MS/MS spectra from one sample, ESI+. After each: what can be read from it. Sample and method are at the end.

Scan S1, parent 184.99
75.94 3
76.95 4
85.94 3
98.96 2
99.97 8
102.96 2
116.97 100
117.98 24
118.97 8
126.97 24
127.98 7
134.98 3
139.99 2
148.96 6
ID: Reads as inorganic or metal-containing ion. A better scan would help confirm this. Estimated probability 0.67. It comes off at 400 s.

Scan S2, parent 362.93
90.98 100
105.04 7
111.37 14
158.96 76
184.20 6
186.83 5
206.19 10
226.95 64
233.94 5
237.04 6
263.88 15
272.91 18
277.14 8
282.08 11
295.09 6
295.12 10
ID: Reads as inorganic or metal-containing ion. A better scan would help confirm this. Estimated probability 0.63. It comes off at 408 s.

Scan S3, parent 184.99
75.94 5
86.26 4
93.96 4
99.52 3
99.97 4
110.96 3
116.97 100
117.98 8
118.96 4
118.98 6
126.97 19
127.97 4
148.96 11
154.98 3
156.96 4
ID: Reads as inorganic or metal-containing ion. A better scan would help confirm this. Estimated probability 0.56. It comes off at 422 s.

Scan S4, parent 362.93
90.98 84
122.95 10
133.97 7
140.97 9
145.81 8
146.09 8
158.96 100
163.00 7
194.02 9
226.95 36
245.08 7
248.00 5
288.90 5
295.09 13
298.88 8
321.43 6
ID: Probably not a sample metabolite as such: salt cluster ion, C5H5O10Na6+. A better scan would help confirm this. Estimated probability 0.89. It comes off at 426 s.

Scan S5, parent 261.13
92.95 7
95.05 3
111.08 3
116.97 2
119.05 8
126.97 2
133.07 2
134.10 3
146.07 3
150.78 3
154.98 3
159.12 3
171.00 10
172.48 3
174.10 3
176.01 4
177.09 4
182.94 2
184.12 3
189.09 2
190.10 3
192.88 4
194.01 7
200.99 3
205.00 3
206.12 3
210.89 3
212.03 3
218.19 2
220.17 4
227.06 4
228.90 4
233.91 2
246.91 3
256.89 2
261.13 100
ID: Tentative composition C10H22NaO6+. This spectrum alone may not be enough to confirm it. It comes off at 431 s.

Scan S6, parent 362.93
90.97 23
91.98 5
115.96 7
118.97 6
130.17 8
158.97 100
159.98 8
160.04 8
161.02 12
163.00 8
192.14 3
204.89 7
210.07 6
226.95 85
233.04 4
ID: Reads as inorganic or metal-containing ion. A better scan would help confirm this. Estimated probability 0.69. It comes off at 440 s.

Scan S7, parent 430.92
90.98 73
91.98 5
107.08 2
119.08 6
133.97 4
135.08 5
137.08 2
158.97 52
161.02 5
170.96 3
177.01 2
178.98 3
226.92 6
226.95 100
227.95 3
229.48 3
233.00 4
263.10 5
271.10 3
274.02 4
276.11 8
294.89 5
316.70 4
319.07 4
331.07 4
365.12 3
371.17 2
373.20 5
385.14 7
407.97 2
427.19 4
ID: Reads as inorganic or metal-containing ion. A better scan would help confirm this. Estimated probability 0.55. It comes off at 440 s.

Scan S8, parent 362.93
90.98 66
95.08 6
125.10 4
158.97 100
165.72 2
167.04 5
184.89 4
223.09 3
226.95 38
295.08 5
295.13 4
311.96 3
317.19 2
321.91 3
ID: Reads as inorganic or metal-containing ion. A better scan would help confirm this. Estimated probability 0.75. It comes off at 441 s.

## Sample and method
MS platform: Maxis II HD Bruker q-TOF
Run type: blank
Project: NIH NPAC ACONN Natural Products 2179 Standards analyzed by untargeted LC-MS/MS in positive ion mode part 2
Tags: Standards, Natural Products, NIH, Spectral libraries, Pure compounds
